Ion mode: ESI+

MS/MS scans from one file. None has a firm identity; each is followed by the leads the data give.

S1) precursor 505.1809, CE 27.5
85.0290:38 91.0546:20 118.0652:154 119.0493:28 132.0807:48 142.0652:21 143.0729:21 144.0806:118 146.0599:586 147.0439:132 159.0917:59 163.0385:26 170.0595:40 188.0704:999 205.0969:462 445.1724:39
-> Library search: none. Ranked ion formulas (unconfirmed): C24H29N2O10+ (score 0.61, explains 92%). Under C24H29N2O10+: main product ions: 205.0969 C11H13N2O2+, 188.0704 C11H10NO2+, 170.0595 C11H8NO+, 159.0917 C10H11N2+, 147.0439 C9H7O2+, 146.0599 C9H8NO+, 144.0806 C10H10N+, 132.0807 C9H10N+, 118.0652 C8H8N+.

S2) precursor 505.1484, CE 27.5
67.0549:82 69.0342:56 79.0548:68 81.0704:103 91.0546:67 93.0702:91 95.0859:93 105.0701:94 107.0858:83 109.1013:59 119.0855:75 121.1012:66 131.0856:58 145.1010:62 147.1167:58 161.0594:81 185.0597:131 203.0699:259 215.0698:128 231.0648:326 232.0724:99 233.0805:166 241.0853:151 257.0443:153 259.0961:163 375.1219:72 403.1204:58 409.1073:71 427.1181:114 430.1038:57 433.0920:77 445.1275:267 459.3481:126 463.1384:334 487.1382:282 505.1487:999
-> Likely formula C28H24O9 ([M+H]+, ion C28H25O9+). (p = 0.79).
Peaks:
- 67.0549: C5H7+
- 69.0342: C4H5O+
- 79.0548: C6H7+
- 81.0704: C6H9+
- 91.0546: C7H7+
- 93.0702: C7H9+
- 95.0859: C7H11+
- 105.0701: C8H9+
- 107.0858: C8H11+
- 109.1013: C8H13+
- 119.0855: C9H11+
- 121.1012: C9H13+
- 131.0856: C10H11+
- 145.1010: C11H13+
- 147.1167: C11H15+
- 161.0594: C10H9O2+
- 185.0597: C12H9O2+
- 203.0699: C12H11O3+
- 215.0698: C13H11O3+
- 231.0648: C13H11O4+
- 232.0724: C13H12O4+•
- 233.0805: C13H13O4+
- 241.0853: C15H13O3+
- 257.0443: C14H9O5+
- 259.0961: C15H15O4+
- 375.1219: C23H19O5+ (C5H6O4 lost)
- 409.1073: C26H17O5+ (C2H8O4 lost)
- 427.1181: C26H19O6+ (C2H6O3 lost)
- 430.1038: C25H18O7+•
- 433.0920: C24H17O8+ (C4H8O lost)
- 445.1275: C26H21O7+ (C2H4O2 lost)
- 463.1384: C26H23O8+ (C2H2O lost)
- 487.1382: C28H23O8+ (H2O lost)
- 505.1487: precursor

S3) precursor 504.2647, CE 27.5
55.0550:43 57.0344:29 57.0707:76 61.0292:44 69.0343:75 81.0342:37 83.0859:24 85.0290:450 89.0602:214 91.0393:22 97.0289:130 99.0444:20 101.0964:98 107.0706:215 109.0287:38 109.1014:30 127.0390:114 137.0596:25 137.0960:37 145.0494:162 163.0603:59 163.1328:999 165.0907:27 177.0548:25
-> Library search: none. Ranked ion formulas (unconfirmed): C20H42NO13+ (score 0.83, explains 82%). The first would be C20H38O13 as [M+NH4]+. Under C20H42NO13+: fragment formulas: 163.1328 C8H19O3+, 163.0603 C6H11O5+, 145.0494 C6H9O4+, 127.0390 C6H7O3+, 107.0706 C4H11O3+, 101.0964 C6H13O+, 97.0289 C5H5O2+, 89.0602 C4H9O2+, 85.0290 C4H5O2+, 69.0343 C4H5O+, 61.0292 C2H5O2+, 57.0707 C4H9+, 55.0550 C4H7+.

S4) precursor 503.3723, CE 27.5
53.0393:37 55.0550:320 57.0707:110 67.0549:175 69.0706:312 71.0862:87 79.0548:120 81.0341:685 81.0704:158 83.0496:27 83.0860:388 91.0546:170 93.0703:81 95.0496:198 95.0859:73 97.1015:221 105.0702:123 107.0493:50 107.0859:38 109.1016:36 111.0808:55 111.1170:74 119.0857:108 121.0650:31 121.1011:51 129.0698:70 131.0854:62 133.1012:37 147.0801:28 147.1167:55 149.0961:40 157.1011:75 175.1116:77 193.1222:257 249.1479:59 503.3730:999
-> Ion formula probably C31H51O5+. (p = 0.90).
Peaks:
- 53.0393: C4H5+
- 55.0550: C4H7+
- 57.0707: C4H9+
- 67.0549: C5H7+
- 69.0706: C5H9+
- 71.0862: C5H11+
- 79.0548: C6H7+
- 81.0341: C5H5O+
- 81.0704: C6H9+
- 83.0860: C6H11+
- 91.0546: C7H7+
- 93.0703: C7H9+
- 95.0496: C6H7O+
- 95.0859: C7H11+
- 97.1015: C7H13+
- 105.0702: C8H9+
- 107.0493: C7H7O+
- 107.0859: C8H11+
- 109.1016: C8H13+
- 111.0808: C7H11O+
- 111.1170: C8H15+
- 119.0857: C9H11+
- 121.0650: C8H9O+
- 121.1011: C9H13+
- 129.0698: C10H9+
- 131.0854: C10H11+
- 133.1012: C10H13+
- 147.0801: C10H11O+
- 147.1167: C11H15+
- 149.0961: C10H13O+
- 157.1011: C12H13+
- 175.1116: C12H15O+
- 193.1222: C12H17O2+
- 249.1479: C15H21O3+
- 503.3730: precursor

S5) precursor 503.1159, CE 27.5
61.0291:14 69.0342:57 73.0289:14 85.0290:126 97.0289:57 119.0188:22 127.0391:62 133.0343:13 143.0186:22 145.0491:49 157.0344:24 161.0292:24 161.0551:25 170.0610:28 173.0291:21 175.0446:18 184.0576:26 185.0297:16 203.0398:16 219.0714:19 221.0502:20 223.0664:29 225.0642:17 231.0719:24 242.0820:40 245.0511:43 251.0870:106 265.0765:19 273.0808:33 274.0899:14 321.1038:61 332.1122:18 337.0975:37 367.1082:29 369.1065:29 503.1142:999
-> Ion formula probably C17H28O15P+. (p = 0.57).
Peaks:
- 61.0291: C2H5O2+
- 69.0342: C4H5O+
- 73.0289: C3H5O2+
- 85.0290: C4H5O2+
- 97.0289: C5H5O2+
- 127.0391: C6H7O3+
- 143.0186: C2H7O7+
- 145.0491: C6H9O4+
- 157.0344: C3H9O7+
- 173.0291: C3H9O8+
- 185.0297: C4H9O8+
- 203.0398: C4H11O9+
- 231.0719: C6H15O9+
- 273.0808: C8H17O10+
- 321.1038: C9H21O12+ (C8H7O3P lost)
- 503.1142: precursor

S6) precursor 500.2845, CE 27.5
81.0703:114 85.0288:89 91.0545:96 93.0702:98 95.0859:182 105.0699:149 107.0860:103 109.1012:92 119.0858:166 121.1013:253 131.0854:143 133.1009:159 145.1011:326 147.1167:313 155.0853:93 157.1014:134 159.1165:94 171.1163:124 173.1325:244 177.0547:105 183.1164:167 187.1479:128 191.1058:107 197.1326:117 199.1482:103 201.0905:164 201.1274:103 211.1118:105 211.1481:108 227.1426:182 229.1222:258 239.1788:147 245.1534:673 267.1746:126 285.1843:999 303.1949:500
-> Likely formula C25H38O9 ([M+NH4]+, ion C25H42NO9+). (p = 0.91).
Peaks:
- 81.0703: C6H9+
- 85.0288: C4H5O2+
- 91.0545: C7H7+
- 93.0702: C7H9+
- 95.0859: C7H11+
- 105.0699: C8H9+
- 107.0860: C8H11+
- 109.1012: C8H13+
- 119.0858: C9H11+
- 121.1013: C9H13+
- 131.0854: C10H11+
- 133.1009: C10H13+
- 145.1011: C11H13+
- 147.1167: C11H15+
- 155.0853: C12H11+
- 157.1014: C12H13+
- 159.1165: C12H15+
- 171.1163: C13H15+
- 173.1325: C13H17+
- 177.0547: C10H9O3+
- 183.1164: C14H15+
- 187.1479: C14H19+
- 191.1058: C12H15O2+
- 197.1326: C15H17+
- 199.1482: C15H19+
- 201.0905: C13H13O2+
- 201.1274: C14H17O+
- 211.1118: C15H15O+
- 211.1481: C16H19+
- 227.1426: C16H19O+
- 229.1222: C15H17O2+
- 239.1788: C18H23+
- 245.1534: C16H21O2+
- 267.1746: C19H23O+
- 303.1949: C19H27O3+ (C6H15NO6 lost)

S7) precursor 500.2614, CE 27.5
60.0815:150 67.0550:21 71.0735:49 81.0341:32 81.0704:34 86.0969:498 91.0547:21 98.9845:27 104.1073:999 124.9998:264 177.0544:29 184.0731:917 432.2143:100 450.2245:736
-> Tentatively the lipid LPC 13:1;O3 (C21H42NO10P, [M+H]+). (p = 0.54).
Peaks:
- 60.0815: C3H10N+
- 86.0969: C5H12N+
- 104.1073: C5H14NO+
- 124.9998: C2H6O4P+
- 184.0731: C5H15NO4P+
- 432.2143: C20H35NO7P+ (CH8O3 lost)
- 450.2245: C20H37NO8P+ (CH6O2 lost)

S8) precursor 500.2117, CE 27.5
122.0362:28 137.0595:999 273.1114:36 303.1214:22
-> [M+NH4]+ of C23H30O11; a weak lead is COc1cc(C(CO)C(O)c2ccc(OC3OC(CO)C(O)C(O)C3O)c(OC)c2)ccc1O or something close to it. (p = 0.51).
Peaks:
- 137.0595: C8H9O2+
Candidates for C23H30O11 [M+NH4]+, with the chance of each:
- Hovetrichoside A, COc1cc(C(CO)C(OC2OC(CO)C(O)C(O)C2O)c2ccc(O)c(OC)c2)ccc1O, p=0.12
- COc1cc(C(CO)C(O)c2ccc(OC3OC(CO)C(O)C(O)C3O)c(OC)c2)ccc1O, p=0.11
- not listed, p=0.77

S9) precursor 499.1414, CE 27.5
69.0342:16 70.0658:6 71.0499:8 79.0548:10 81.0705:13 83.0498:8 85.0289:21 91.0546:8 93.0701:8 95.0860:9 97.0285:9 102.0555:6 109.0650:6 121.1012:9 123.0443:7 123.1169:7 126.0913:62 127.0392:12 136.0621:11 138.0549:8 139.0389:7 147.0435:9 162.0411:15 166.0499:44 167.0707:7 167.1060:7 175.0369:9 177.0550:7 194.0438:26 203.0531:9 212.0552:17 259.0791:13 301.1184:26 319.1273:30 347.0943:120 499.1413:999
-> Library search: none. Formula: undetermined. Low-mass fragments fit 167.0707 C9H11O3+, 162.0411 C6H4N5O+, 139.0389 C7H7O3+, 138.0549 C7H8NO2+, 136.0621 C5H6N5+, 127.0392 C6H7O3+, 126.0913 C7H12NO+, 123.1169 C9H15+, 123.0443 C7H7O2+, 121.1012 C9H13+, 109.0650 C7H9O+, 102.0555 C4H8NO2+, 97.0285 C5H5O2+, 95.0860 C7H11+, 93.0701 C7H9+, 91.0546 C7H7+, 85.0289 C4H5O2+, 83.0498 C5H7O+, 81.0705 C6H9+, 79.0548 C6H7+, 69.0342 C4H5O+.

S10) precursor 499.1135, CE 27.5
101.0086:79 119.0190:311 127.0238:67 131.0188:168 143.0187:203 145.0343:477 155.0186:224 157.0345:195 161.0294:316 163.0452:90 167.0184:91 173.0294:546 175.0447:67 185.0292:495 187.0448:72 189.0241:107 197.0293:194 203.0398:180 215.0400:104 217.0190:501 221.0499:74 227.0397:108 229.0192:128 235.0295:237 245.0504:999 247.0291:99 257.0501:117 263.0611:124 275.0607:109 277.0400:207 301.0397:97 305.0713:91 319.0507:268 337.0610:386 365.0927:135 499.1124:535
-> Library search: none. Ranked ion formulas (unconfirmed): C22H24N2NaO8S+ (score 0.13, explains 95%). Mass differences fit C6H10O5 to 337.0610, C6H12O6 to 319.0507.

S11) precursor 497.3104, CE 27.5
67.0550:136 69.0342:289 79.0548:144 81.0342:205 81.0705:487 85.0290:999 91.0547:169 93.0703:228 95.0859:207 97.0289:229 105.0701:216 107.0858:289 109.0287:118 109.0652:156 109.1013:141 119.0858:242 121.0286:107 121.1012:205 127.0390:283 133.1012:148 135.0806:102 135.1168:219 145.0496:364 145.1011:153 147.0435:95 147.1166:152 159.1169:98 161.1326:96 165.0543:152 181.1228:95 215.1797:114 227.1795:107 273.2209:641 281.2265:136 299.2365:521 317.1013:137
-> Likely formula C27H44O8 ([M+H]+, ion C27H45O8+). (p = 0.83).
Peaks:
- 67.0550: C5H7+
- 69.0342: C4H5O+
- 79.0548: C6H7+
- 81.0342: C5H5O+
- 81.0705: C6H9+
- 85.0290: C4H5O2+
- 91.0547: C7H7+
- 93.0703: C7H9+
- 95.0859: C7H11+
- 97.0289: C5H5O2+
- 105.0701: C8H9+
- 107.0858: C8H11+
- 109.0287: C6H5O2+
- 109.0652: C7H9O+
- 109.1013: C8H13+
- 119.0858: C9H11+
- 121.0286: C7H5O2+
- 121.1012: C9H13+
- 127.0390: C6H7O3+
- 133.1012: C10H13+
- 135.0806: C9H11O+
- 135.1168: C10H15+
- 145.0496: C6H9O4+
- 145.1011: C11H13+
- 147.0435: C9H7O2+
- 147.1166: C11H15+
- 159.1169: C12H15+
- 161.1326: C12H17+
- 165.0543: C9H9O3+
- 181.1228: C11H17O2+
- 215.1797: C16H23+
- 227.1795: C17H23+
- 273.2209: C19H29O+
- 299.2365: C21H31O+ (C6H14O7 lost)

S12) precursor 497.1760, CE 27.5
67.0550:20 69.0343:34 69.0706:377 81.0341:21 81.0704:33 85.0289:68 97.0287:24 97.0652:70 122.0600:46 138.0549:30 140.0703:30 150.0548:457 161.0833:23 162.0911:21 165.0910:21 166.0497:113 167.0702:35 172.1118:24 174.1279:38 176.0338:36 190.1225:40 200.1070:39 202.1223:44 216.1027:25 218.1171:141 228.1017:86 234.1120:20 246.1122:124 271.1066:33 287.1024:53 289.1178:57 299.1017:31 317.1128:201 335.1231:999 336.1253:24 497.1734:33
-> Likely formula C22H28N2O11 ([M+H]+, ion C22H29N2O11+). (p = 0.71).
Peaks:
- 69.0706: C5H9+
- 85.0289: C4H5O2+
- 97.0652: C6H9O+
- 122.0600: C7H8NO+
- 150.0548: C8H8NO2+
- 166.0497: C8H8NO3+
- 190.1225: C12H16NO+
- 202.1223: C13H16NO+
- 218.1171: C13H16NO2+
- 228.1017: C14H14NO2+
- 246.1122: C14H16NO3+
- 287.1024: C15H15N2O4+
- 289.1178: C15H17N2O4+
- 317.1128: C16H17N2O5+ (C6H12O6 lost)
- 335.1231: C16H19N2O6+ (C6H10O5 lost)
- 497.1734: precursor

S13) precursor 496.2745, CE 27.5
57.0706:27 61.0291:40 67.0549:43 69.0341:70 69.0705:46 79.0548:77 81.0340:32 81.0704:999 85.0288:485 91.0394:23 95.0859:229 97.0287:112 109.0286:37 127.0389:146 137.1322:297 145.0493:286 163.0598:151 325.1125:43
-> [M+NH4]+ of C22H38O11; a weak lead is Jasminoside N, CC(C)=CCCC(C)=CCOC1OC(COC2OC(CO)C(O)C(O)C2O)C(O)C(O)C1O or something close to it. Class: Prenol lipids. (p = 0.51).
Peaks:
- 61.0291: C2H5O2+
- 67.0549: C5H7+
- 69.0341: C4H5O+
- 69.0705: C5H9+
- 79.0548: C6H7+
- 81.0704: C6H9+
- 85.0288: C4H5O2+
- 95.0859: C7H11+
- 97.0287: C5H5O2+
- 127.0389: C6H7O3+
- 137.1322: C10H17+
- 145.0493: C6H9O4+
- 163.0598: C6H11O5+
- 325.1125: C12H21O10+ (C10H21NO lost)
Candidates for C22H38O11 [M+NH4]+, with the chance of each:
- Jasminoside N, CC(C)=CCCC(C)=CCOC1OC(COC2OC(CO)C(O)C(O)C2O)C(O)C(O)C1O, p=0.12
- C=CC(C)(CCC=C(C)C)OC1OC(CO)C(OC2OC(CO)C(O)C(O)C2O)C(O)C1O, p=0.09
- CC(C)=CCCC(C)=CCOC1OC(CO)C(OC2OC(CO)C(O)C(O)C2O)C(O)C1O, p=0.06
- C=CC(C)(CCC=C(C)C)OC1OC(COC2OC(CO)C(O)C(O)C2O)C(O)C(O)C1O (in silico), p=0.03
- not listed, p=0.70

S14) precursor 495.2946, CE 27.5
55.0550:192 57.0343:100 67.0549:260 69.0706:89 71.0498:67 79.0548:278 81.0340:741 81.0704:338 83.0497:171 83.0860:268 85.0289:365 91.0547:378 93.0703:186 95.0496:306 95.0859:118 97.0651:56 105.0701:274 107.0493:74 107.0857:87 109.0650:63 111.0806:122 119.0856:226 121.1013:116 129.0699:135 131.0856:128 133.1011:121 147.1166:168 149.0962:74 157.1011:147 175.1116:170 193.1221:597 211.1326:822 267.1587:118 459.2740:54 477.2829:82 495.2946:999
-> Ion formula probably C27H43O8+. (p = 0.83).
Peaks:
- 55.0550: C4H7+
- 57.0343: C3H5O+
- 67.0549: C5H7+
- 69.0706: C5H9+
- 71.0498: C4H7O+
- 79.0548: C6H7+
- 81.0340: C5H5O+
- 81.0704: C6H9+
- 83.0497: C5H7O+
- 83.0860: C6H11+
- 85.0289: C4H5O2+
- 91.0547: C7H7+
- 93.0703: C7H9+
- 95.0496: C6H7O+
- 95.0859: C7H11+
- 97.0651: C6H9O+
- 105.0701: C8H9+
- 107.0493: C7H7O+
- 107.0857: C8H11+
- 109.0650: C7H9O+
- 111.0806: C7H11O+
- 119.0856: C9H11+
- 121.1013: C9H13+
- 129.0699: C10H9+
- 131.0856: C10H11+
- 133.1011: C10H13+
- 147.1166: C11H15+
- 149.0962: C10H13O+
- 157.1011: C12H13+
- 175.1116: C12H15O+
- 193.1221: C12H17O2+
- 211.1326: C12H19O3+
- 267.1587: C15H23O4+
- 459.2740: C27H39O6+ (2 H2O lost)
- 495.2946: precursor

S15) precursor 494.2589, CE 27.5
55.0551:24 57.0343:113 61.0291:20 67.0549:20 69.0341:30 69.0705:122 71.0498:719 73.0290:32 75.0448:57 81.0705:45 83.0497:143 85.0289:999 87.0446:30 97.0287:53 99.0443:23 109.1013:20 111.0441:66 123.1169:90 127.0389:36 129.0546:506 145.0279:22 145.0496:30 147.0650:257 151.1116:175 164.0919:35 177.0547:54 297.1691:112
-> [M+NH4]+ of C22H36O11; a weak lead is CC(C)=CCCC(C)=CC(=O)OC1OC(COC2OC(C)C(O)C(O)C2O)C(O)C(O)C1O or something close to it. (p = 0.50).
Peaks:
- 57.0343: C3H5O+
- 69.0705: C5H9+
- 71.0498: C4H7O+
- 75.0448: C3H7O2+
- 81.0705: C6H9+
- 83.0497: C5H7O+
- 85.0289: C4H5O2+
- 97.0287: C5H5O2+
- 111.0441: C6H7O2+
- 123.1169: C9H15+
- 129.0546: C6H9O3+
- 147.0650: C6H11O4+
- 151.1116: C10H15O+
- 177.0547: C10H9O3+
- 297.1691: C16H25O5+ (C6H15NO6 lost)
Candidates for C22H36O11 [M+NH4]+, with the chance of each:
- CC(C)=CCCC(C)=CC(=O)OC1OC(COC2OC(C)C(O)C(O)C2O)C(O)C(O)C1O, p=0.22
- not listed, p=0.78

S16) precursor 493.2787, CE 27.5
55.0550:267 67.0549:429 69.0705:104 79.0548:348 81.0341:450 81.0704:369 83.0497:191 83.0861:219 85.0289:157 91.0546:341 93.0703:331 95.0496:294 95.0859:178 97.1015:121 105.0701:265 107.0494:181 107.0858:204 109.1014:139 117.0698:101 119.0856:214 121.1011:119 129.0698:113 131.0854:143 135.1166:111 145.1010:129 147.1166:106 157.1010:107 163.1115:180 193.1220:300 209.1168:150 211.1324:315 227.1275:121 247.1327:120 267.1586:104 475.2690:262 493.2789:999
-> Ion formula probably C27H41O8+. (p = 0.81).
Peaks:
- 55.0550: C4H7+
- 67.0549: C5H7+
- 69.0705: C5H9+
- 79.0548: C6H7+
- 81.0341: C5H5O+
- 81.0704: C6H9+
- 83.0497: C5H7O+
- 83.0861: C6H11+
- 85.0289: C4H5O2+
- 91.0546: C7H7+
- 93.0703: C7H9+
- 95.0496: C6H7O+
- 95.0859: C7H11+
- 97.1015: C7H13+
- 105.0701: C8H9+
- 107.0494: C7H7O+
- 107.0858: C8H11+
- 109.1014: C8H13+
- 117.0698: C9H9+
- 119.0856: C9H11+
- 121.1011: C9H13+
- 129.0698: C10H9+
- 131.0854: C10H11+
- 135.1166: C10H15+
- 145.1010: C11H13+
- 147.1166: C11H15+
- 157.1010: C12H13+
- 163.1115: C11H15O+
- 193.1220: C12H17O2+
- 209.1168: C12H17O3+
- 211.1324: C12H19O3+
- 227.1275: C12H19O4+
- 247.1327: C15H19O3+
- 267.1586: C15H23O4+
- 475.2690: C27H39O7+ (H2O lost)
- 493.2789: precursor
